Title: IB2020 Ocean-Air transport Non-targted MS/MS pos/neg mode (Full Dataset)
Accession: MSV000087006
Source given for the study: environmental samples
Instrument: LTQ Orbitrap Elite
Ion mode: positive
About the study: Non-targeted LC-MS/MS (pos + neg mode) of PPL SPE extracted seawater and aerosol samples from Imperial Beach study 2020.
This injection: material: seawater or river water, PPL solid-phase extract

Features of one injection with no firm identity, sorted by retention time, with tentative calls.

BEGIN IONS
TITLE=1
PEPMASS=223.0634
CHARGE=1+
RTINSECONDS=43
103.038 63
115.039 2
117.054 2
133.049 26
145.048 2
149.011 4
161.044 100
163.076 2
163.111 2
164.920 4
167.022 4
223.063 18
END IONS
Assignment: By mass alone: 161.044 C6H9O5+, 133.049 C5H9O4+, 103.038 C4H7O3+.

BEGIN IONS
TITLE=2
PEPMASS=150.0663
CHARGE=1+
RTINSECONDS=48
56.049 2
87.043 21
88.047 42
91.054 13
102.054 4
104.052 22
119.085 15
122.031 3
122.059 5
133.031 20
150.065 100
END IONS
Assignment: By mass alone: 122.059 C7H8NO+, 91.054 C7H7+, 87.043 C4H7O2+, 56.049 C3H6N+. Possible markers: 91.054 (benzyl or tropylium).

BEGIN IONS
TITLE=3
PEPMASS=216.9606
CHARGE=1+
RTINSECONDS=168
143.085 1
145.101 1
157.100 1
161.095 1
171.080 1
171.116 1
172.970 6 C5H6BrN2+ loss of CO2
173.096 1
174.950 1
175.074 1
189.054 1
189.089 2
189.104 1
189.126 1
198.949 27 C6H4BrN2O+ loss of H2O
199.073 1
199.111 1
216.960 100 C6H6BrN2O2+ (precursor)
END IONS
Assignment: Best ion formula, uncertain: C6H6BrN2O2+. This spectrum alone may not be enough to confirm it.
Chance of each structure for C6H5BrN2O2 [M+H]+: O=C(O)C=Cc1[nH]cnc1Br (in silico) (12%) | 3-(4-bromo-1H-pyrazol-5-yl)prop-2-enoic acid, O=C(O)C=Cc1[nH]ncc1Br (7%) | not listed (81%)

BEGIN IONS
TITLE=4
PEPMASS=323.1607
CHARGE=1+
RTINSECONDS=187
138.091 3 C8H12NO+
207.113 5
221.093 3
233.129 3
259.106 2 C14H15N2O3+ loss of C2H8O2
263.106 4
273.123 16 C15H17N2O3+ loss of CH6O2
277.118 6 C14H17N2O4+ loss of C2H6O
278.101 4 C14H16NO5+ loss of C2H7N
279.134 3 C14H19N2O4+ loss of C2H4O
291.102 7
291.132 9 C15H19N2O4+ loss of CH4O
292.081 4
305.113 12
305.150 34 C16H21N2O4+ loss of H2O
306.097 5
306.133 5 C16H20NO5+ loss of NH3
323.160 100 C16H23N2O5+ (precursor)
END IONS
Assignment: Best ion formula, uncertain: C16H23N2O5+.

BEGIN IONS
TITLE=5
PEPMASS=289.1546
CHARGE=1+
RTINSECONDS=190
86.096 6 C5H12N+
144.065 3
176.091 24
257.128 100 C15H17N2O2+ loss of CH4O
271.106 2
289.154 74 C16H21N2O3+ (precursor)
END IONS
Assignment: Tentatively COC(=O)c1ccc(C)cc1C1=NC(C)(C(C)C)C(=O)N1 (C16H20N2O3, [M+H]+).
Chance of each structure for C16H20N2O3 [M+H]+: COC(=O)c1ccc(C)cc1C1=NC(C)(C(C)C)C(=O)N1 (59%) | Imazamethabenz methyl (meta), COC(=O)c1cc(C)ccc1C1=NC(C)(C(C)C)C(=O)N1 (16%) | Rollipyrrole, C=CC1=C(C)C(=O)NC1(C=C1NC(=O)C(CC)=C1C)OC (6%) | CCC1=C(C)C(=O)NC1=Cc1[nH]c(C)c(C(=O)OC)c1C (4%) | not listed (15%)

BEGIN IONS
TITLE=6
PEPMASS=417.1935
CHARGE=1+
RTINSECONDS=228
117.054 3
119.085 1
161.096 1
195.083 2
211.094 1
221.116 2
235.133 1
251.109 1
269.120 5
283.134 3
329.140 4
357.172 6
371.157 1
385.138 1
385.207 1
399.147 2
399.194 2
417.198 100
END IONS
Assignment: Formula candidates: C20H33O7S+, score 0.48. By mass alone: 119.085 C9H11+, 117.054 C5H9O3+.

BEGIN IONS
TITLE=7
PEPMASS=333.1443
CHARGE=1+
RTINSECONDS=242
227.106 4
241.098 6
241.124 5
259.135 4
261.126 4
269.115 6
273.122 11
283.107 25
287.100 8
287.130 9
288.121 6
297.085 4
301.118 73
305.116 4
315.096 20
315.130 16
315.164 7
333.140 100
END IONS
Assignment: Formula candidates: C17H21N2O5+, score 0.80. Top candidate: [M+H]+ of C17H20N2O5. Assuming C17H21N2O5+: fragment formulas: 301.118 C16H17N2O4+, 288.121 C16H18NO4+, 287.100 C15H15N2O4+, 283.107 C16H15N2O3+, 273.122 C15H17N2O3+, 227.106 C15H15O2+. Precursor loses CH4O to 301.118, C2H6O to 287.100, C2H4O2 to 273.122.

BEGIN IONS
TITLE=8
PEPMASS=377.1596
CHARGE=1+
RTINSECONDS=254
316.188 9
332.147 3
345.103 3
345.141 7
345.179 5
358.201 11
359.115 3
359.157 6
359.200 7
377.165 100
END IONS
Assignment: Best ion formula, uncertain: C20H25O7+. A better scan would help confirm this.

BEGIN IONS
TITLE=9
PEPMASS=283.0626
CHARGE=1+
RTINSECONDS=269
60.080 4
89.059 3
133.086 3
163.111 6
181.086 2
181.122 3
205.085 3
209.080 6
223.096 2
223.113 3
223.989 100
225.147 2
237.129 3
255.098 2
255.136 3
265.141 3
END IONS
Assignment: Precursor loses C3H9N to 223.989. By mass alone: 163.111 C11H15O+.

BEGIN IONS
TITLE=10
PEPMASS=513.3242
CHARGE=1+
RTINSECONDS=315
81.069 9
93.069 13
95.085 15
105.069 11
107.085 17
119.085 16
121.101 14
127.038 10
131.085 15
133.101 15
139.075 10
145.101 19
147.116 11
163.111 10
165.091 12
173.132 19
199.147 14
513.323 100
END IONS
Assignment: Formula candidates: C28H49O6S+, score 0.84. Top candidate: [M+H]+ of C28H48O6S. Assuming C28H49O6S+: fragment formulas: 199.147 C15H19+, 173.132 C13H17+, 165.091 C10H13O2+, 163.111 C11H15O+, 147.116 C11H15+, 145.101 C11H13+, 139.075 C8H11O2+, 133.101 C10H13+, 131.085 C10H11+, 127.038 C6H7O3+, 121.101 C9H13+, 119.085 C9H11+, 107.085 C8H11+, 105.069 C8H9+, 95.085 C7H11+, 93.069 C7H9+, 81.069 C6H9+.

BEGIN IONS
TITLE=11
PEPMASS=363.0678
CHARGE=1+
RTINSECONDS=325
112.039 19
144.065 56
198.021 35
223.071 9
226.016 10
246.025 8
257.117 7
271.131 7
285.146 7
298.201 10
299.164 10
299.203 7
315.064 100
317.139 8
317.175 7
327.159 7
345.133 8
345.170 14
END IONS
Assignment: Formula candidates: C13H19N2O6S2+, score 0.30. Precursor loses CH4S to 315.064. By mass alone: 144.065 C6H10NO3+, 112.039 C5H6NO2+.

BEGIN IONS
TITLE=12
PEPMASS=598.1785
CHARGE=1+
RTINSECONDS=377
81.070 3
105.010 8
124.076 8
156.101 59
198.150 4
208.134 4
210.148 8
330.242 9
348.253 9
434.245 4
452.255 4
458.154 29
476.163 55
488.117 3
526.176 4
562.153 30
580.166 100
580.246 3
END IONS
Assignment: Precursor loses H2O to 580.166. By mass alone: 156.101 C8H14NO2+, 124.076 C7H10NO+.

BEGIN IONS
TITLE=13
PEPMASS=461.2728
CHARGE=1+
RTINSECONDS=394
123.080 1
149.095 1
257.117 1
323.128 1
325.212 1
355.189 1
369.170 1
383.183 1
389.249 28 C18H38NaO7+ loss of C3H4O2
390.253 2
397.200 1
417.186 1
417.227 1
429.143 1
429.189 1
443.163 1
443.207 2
461.269 100 C21H42NaO9+ (precursor)
END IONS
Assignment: C21H42NaO9+; most likely C21H42O9 as [M+Na]+. No structure assigned. A better scan would help confirm this.
Chance of each structure for C21H42O9 [M+Na]+: CCCCCCOCCOCCOCCOCCOCCOCCOCCC(=O)O (42%) | CC(O)COC(C)COC(C)COC(C)COC(C)COC(C)COCCC(=O)O (6%) | not listed (52%)

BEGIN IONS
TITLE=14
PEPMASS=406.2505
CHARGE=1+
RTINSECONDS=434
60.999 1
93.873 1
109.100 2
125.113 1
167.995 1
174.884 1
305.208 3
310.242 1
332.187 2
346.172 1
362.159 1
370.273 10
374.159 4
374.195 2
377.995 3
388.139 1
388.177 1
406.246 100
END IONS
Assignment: Precursor loses HCl to 370.273. By mass alone: 109.100 C8H13+.

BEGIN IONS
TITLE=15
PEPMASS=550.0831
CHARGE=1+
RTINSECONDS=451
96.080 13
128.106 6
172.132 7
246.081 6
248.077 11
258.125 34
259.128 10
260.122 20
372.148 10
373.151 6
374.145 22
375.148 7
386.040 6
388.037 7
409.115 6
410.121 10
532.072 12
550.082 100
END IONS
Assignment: Precursor loses H2O to 532.072. By mass alone: 172.132 C9H18NO2+, 128.106 C7H14NO+, 96.080 C6H10N+.

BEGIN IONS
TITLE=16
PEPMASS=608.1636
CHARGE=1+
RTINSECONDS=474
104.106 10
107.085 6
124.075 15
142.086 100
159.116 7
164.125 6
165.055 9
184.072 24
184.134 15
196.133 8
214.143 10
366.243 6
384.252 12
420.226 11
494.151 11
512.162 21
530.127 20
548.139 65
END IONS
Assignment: Precursor loses C2H4O2 to 548.139. By mass alone: 159.116 C12H15+, 142.086 C7H12NO2+, 124.075 C7H10NO+, 107.085 C8H11+, 104.106 C5H14NO+.

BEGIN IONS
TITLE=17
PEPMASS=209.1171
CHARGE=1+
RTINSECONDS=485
85.028 4 C4H5O2+
113.059 4 C6H9O2+ loss of C6H8O
125.059 3 C7H9O2+ loss of C5H8O
135.080 3 C9H11O+ loss of C3H6O2
135.116 4 C10H15+ loss of C2H2O3
149.059 3 C9H9O2+ loss of C3H8O
149.096 9 C10H13O+ loss of C2H4O2
149.132 7
153.054 7 C8H9O3+ loss of C4H8
163.111 8 C11H15O+ loss of CH2O2
167.085 3
177.091 3 C11H13O2+ loss of CH4O
181.101 10
181.122 7 C11H17O2+ loss of CO
191.106 10 C12H15O2+ loss of H2O
191.142 6
194.108 5
209.117 100 C12H17O3+ (precursor)
END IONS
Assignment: Ion formula C12H17O3+; adduct and structure open.

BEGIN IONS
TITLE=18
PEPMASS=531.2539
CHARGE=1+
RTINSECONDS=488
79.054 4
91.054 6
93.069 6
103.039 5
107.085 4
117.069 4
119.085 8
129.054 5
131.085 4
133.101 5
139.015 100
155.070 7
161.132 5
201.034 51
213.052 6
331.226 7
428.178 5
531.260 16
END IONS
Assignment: By mass alone: 161.132 C12H17+, 155.070 C8H11O3+, 129.054 C6H9O3+, 119.085 C9H11+, 93.069 C7H9+, 91.054 C7H7+.

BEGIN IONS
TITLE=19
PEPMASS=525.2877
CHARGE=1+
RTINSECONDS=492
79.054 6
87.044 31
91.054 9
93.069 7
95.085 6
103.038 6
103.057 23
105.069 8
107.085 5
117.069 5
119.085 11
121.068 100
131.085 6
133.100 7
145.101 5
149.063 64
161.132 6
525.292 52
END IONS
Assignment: Formula candidates: C28H45O7S+, score 0.83. Assuming C28H45O7S+: fragment formulas: 161.132 C12H17+, 149.063 C6H13O2S+, 145.101 C11H13+, 133.100 C10H13+, 131.085 C10H11+, 121.068 C5H13OS+, 119.085 C9H11+, 117.069 C9H9+, 107.085 C8H11+, 105.069 C8H9+, 103.057 C5H11S+, 103.038 C4H7O3+, 95.085 C7H11+, 93.069 C7H9+, 91.054 C7H7+, 87.044 C4H7O2+, 79.054 C6H7+.

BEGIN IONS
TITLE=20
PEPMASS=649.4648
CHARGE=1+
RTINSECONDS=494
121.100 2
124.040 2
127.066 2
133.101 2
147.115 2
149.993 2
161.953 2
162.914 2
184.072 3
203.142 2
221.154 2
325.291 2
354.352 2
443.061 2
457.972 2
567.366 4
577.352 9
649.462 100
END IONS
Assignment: By mass alone: 133.101 C10H13+, 124.040 C6H6NO2+, 121.100 C9H13+.

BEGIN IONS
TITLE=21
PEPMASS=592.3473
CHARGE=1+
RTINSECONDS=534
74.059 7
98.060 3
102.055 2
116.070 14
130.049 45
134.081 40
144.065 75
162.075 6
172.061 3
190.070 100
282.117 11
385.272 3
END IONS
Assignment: Formula candidates: C32H50NO9+, score 0.83. Assuming C32H50NO9+: fragments: 282.117 C10H20NO8+, 190.070 C7H12NO5+, 162.075 C6H12NO4+.

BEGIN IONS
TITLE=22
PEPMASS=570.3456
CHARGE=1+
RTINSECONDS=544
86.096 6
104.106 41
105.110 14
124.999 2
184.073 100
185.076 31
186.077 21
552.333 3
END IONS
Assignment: By mass alone: 104.106 C5H14NO+, 86.096 C5H12N+. Possible markers: 104.106 (choline).

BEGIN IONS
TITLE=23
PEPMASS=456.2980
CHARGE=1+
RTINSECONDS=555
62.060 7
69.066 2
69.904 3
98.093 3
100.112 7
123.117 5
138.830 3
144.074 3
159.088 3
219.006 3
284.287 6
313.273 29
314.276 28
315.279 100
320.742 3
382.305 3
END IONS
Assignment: Best ion formula, uncertain: C21H45NO7P+. What was isolated is the M+2 isotope of that ion.

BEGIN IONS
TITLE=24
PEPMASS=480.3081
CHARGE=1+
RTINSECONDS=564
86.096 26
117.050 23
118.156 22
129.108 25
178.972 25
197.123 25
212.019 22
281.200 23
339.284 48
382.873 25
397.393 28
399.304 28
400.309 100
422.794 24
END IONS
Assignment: Best ion formula, uncertain: C23H47NO7P+. A better scan would help confirm this.

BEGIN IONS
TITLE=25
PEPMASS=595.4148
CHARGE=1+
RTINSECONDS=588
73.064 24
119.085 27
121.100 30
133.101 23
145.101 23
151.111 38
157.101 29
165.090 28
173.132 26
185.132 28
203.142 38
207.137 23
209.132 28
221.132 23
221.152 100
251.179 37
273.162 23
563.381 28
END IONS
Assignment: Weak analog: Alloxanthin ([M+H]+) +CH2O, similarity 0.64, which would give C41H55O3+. Formula candidates: C41H55O3+, score 0.73. Top candidate: [M+H]+ of C41H54O3. Assuming C41H55O3+: assigned ions: 273.162 C21H21+, 251.179 C19H23+, 221.152 C14H21O2+, 221.132 C17H17+, 209.132 C16H17+, 207.137 C13H19O2+, 203.142 C14H19O+, 185.132 C14H17+, 173.132 C13H17+, 165.090 C10H13O2+, 157.101 C12H13+, 151.111 C10H15O+, 145.101 C11H13+, 133.101 C10H13+, 121.100 C9H13+, 119.085 C9H11+, 73.064 C4H9O+.
